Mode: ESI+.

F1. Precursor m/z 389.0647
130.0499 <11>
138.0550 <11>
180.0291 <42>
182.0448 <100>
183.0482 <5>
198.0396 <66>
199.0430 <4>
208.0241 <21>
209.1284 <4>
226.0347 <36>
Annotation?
Formula candidates: C14H17N2O9S+, score 0.84. The first would be C14H16N2O9S as [M+H]+. Under C14H17N2O9S+: main product ions: 226.0347 C9H8NO6+, 209.1284 C11H17N2O2+, 208.0241 C9H6NO5+, 198.0396 C8H8NO5+, 182.0448 C8H8NO4+, 180.0291 C8H6NO4+, 138.0550 C7H8NO2+, 130.0499 C5H8NO3+. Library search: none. Retention 2.1 min.

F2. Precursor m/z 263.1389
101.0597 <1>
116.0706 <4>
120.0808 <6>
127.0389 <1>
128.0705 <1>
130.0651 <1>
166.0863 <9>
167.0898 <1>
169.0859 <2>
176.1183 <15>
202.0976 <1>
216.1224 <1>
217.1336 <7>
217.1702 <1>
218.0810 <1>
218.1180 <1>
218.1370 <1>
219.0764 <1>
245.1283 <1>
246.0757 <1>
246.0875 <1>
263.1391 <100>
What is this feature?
Ion formula probably C14H19N2O3+. Confidence 0.62. Retention 2.2 min.
Annotated peaks: m/z 101.0597 C5H9O2+ (loss of C9H10N2O); m/z 116.0706 C5H10NO2+ (loss of C9H9NO); m/z 120.0808 C8H10N+ (loss of C6H9NO3); m/z 127.0389 C6H7O3+ (loss of C8H12N2); m/z 128.0705 C6H10NO2+ (loss of C8H9NO); m/z 130.0651 C9H8N+ (loss of C5H11NO3); m/z 166.0863 C9H12NO2+ (loss of C5H7NO); m/z 169.0859 C9H13O3+ (loss of C5H6N2); m/z 217.1336 C13H17N2O+ (loss of CH2O2); m/z 218.0810 C12H12NO3+ (loss of C2H7N); m/z 218.1180 C13H16NO2+ (loss of CH3NO); m/z 219.0764 C11H11N2O3+ (loss of C3H8); m/z 245.1283 C14H17N2O2+ (loss of H2O); m/z 263.1391 C14H19N2O3+ (precursor)

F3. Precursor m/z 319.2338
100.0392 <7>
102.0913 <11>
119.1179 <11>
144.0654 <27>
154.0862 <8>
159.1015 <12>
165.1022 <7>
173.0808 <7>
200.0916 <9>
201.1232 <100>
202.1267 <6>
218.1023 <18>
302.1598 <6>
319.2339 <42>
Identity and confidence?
C14H31N4O4+; most likely C14H30N4O4 as [M+H]+. No structure assigned. Confidence 0.87. Retention 2.3 min.
Ranked candidates for C14H30N4O4 [M+H]+: NCCCCCN(O)C(=O)CCC(=O)NCCCCCNO (in silico): 0.15; NCCCCCN(O)C(=O)CCC(=O)N(O)CCCCCN (in silico): 0.06; other: 0.79
Annotated peaks: m/z 100.0392 C4H6NO2+; m/z 102.0913 C5H12NO+; m/z 119.1179 C5H15N2O+; m/z 144.0654 C6H10NO3+ (loss of C8H21N3O); m/z 154.0862 C8H12NO2+ (loss of C6H19N3O2); m/z 159.1015 C8H15O3+ (loss of C6H16N4O); m/z 165.1022 C9H13N2O+ (loss of C5H18N2O3); m/z 173.0808 C8H13O4+ (loss of C6H18N4); m/z 201.1232 C9H17N2O3+ (loss of C5H14N2O); m/z 319.2339 C14H31N4O4+ (precursor)

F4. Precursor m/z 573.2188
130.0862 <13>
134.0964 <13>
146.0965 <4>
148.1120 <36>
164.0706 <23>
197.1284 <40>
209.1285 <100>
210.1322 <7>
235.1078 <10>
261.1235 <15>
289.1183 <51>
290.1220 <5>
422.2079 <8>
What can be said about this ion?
Small ions: 148.1120 C10H14N+, 134.0964 C9H12N+, 130.0862 C6H12NO2+. Formula candidates: C27H33N4O10+, score 0.10. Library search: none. Retention 2.3 min.

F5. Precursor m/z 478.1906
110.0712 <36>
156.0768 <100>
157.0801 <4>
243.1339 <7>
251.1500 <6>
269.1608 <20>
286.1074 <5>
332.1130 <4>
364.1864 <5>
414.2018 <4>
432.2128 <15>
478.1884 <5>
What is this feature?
Small ions: 156.0768 C6H10N3O2+, 110.0712 C5H8N3+. Often a marker: 110.0712 (histidine immonium); isomers are possible. No formula scored well. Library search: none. Retention 2.5 min.

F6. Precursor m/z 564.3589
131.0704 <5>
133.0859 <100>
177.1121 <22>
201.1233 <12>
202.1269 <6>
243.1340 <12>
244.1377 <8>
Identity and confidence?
Likely dodecaethylene glycol, OCCOCCOCCOCCOCCOCCOCCOCCOCCOCCOCCOCCO (C24H50O13, [M+NH4]+). Likely class: Organooxygen compounds. Confidence 0.88. Retention 2.9 min.
Ranked candidates for C24H50O13 [M+NH4]+: dodecaethylene glycol, OCCOCCOCCOCCOCCOCCOCCOCCOCCOCCOCCOCCO: 0.88; other: 0.12
Annotated peaks: m/z 131.0704 C6H11O3+; m/z 133.0859 C6H13O3+ from *CCOCCOCCO; m/z 177.1121 C8H17O4+ from *CCOCCOCCOCCO

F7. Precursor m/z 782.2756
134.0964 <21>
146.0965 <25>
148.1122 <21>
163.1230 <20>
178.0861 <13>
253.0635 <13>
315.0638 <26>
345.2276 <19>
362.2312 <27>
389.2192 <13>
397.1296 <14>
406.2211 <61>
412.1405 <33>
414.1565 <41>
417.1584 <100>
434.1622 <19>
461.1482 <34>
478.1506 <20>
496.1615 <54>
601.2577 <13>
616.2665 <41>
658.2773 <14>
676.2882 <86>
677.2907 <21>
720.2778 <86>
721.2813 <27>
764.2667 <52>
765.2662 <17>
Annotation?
Losses from the precursor: H2O to 764.2667. Small ions: 163.1230 C10H15N2+, 148.1122 C10H14N+, 146.0965 C10H12N+, 134.0964 C9H12N+. No formula scored well. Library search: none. Retention 2.9 min.

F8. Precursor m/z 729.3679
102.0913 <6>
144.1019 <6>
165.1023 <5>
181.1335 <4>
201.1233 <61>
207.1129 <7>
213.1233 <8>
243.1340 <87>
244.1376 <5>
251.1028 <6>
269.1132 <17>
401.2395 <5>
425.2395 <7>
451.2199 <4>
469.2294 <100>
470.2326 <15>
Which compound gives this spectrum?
Small ions: 165.1023 C9H13N2O+, 144.1019 C7H14NO2+, 102.0913 C5H12NO+. Formula candidates: C32H53N6O13+, score 0.32. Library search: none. Retention 3.2 min.

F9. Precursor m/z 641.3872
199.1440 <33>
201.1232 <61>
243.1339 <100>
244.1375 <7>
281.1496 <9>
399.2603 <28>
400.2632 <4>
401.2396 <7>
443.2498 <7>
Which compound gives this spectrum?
No formula scored well. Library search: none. Retention 3.4 min.

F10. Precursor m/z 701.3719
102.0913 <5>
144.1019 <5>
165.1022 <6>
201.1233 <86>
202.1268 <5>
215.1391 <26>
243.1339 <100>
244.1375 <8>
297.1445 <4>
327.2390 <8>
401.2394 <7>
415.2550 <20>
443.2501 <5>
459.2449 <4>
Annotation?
Small ions: 165.1022 C9H13N2O+, 144.1019 C7H14NO2+, 102.0913 C5H12NO+. No formula scored well. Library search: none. Retention 3.6 min.

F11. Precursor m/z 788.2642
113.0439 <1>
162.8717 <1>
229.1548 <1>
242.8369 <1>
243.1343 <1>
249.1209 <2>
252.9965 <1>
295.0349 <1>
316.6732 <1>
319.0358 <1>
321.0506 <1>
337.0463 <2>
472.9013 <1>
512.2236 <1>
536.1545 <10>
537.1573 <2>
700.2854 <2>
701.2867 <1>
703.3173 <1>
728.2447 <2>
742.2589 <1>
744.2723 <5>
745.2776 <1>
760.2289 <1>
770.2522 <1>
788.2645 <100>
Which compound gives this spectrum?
Losses from the precursor: H2O to 770.2522, CO2 to 744.2723, CH2O2 to 742.2589, C2H4O2 to 728.2447. No formula scored well. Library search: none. Retention 3.8 min.

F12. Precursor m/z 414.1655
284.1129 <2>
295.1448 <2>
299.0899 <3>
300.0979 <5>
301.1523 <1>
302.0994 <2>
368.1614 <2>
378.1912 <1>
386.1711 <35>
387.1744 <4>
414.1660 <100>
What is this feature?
Ion formula probably C21H24N3O6+. Confidence 0.54. Retention 4.2 min.
Annotated peaks: m/z 284.1129 C13H18NO6+ (loss of C8H6N2); m/z 295.1448 C18H19N2O2+ (loss of C3H5NO4); m/z 300.0979 C15H14N3O4+ (loss of C6H10O2); m/z 368.1614 C20H22N3O4+ (loss of CH2O2); m/z 386.1711 C20H24N3O5+ (loss of CO); m/z 414.1660 C21H24N3O6+ (precursor)

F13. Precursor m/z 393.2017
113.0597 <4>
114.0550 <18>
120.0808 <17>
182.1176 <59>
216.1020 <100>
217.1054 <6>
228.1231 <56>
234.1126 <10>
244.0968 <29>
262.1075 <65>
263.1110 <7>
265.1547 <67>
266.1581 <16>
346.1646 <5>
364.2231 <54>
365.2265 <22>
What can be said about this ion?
Ion formula probably C20H29N2O6+. Confidence 0.67. Retention 4.3 min.
Annotated peaks: m/z 113.0597 C6H9O2+; m/z 114.0550 C5H8NO2+; m/z 120.0808 C8H10N+; m/z 182.1176 C10H16NO2+; m/z 216.1020 C13H14NO2+ (loss of C7H15NO4); m/z 228.1231 C11H18NO4+ (loss of C9H11NO2); m/z 234.1126 C13H16NO3+ (loss of C7H13NO3); m/z 244.0968 C14H14NO3+ (loss of C6H15NO3); m/z 262.1075 C14H16NO4+ (loss of C6H13NO2); m/z 265.1547 C14H21N2O3+ (loss of C6H8O3); m/z 346.1646 C19H24NO5+ (loss of CH5NO)

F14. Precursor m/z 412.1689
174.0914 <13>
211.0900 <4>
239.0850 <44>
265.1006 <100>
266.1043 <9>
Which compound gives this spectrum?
[M+H]+ of C22H25N3O3S; a weak lead is CSCC1NC(=C2CC=CC2=O)C(C(C)C2C(=O)N(C)c3ccccc32)NC1=O or something close to it. Confidence 0.50. Retention 4.5 min.
Ranked candidates for C22H25N3O3S [M+H]+: CSCC1NC(=C2CC=CC2=O)C(C(C)C2C(=O)N(C)c3ccccc32)NC1=O: 0.40; other: 0.60
Annotated peaks: m/z 174.0914 C11H12NO+; m/z 211.0900 C10H15N2OS+

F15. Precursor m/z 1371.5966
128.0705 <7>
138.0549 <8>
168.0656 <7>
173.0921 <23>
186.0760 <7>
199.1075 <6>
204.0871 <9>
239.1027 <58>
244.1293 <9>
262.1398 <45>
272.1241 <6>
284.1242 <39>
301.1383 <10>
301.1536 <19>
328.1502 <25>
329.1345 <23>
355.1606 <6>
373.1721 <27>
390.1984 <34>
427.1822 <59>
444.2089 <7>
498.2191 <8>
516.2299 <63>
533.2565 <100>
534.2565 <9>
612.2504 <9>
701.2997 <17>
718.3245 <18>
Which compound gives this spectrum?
Small ions: 173.0921 C7H13N2O3+, 168.0656 C8H10NO3+, 138.0549 C7H8NO2+, 128.0705 C6H10NO2+. No formula scored well. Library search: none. Retention 6.0 min.

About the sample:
Sample origin: Actinobacteria bacterium OV320
Acquired on: Q Exactive
Study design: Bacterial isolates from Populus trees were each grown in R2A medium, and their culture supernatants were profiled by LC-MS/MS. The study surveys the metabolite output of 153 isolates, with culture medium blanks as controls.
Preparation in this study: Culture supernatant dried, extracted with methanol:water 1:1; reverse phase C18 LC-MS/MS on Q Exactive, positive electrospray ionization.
Sample metadata: medium: R2A; method: C18 reverse phase, positive mode, Q Exactive; strain: Actinobacteria bacterium OV320; material: culture supernatant; extract: methanol-water (1:1)
Study: Populus trees 153 microbial isolates
MassIVE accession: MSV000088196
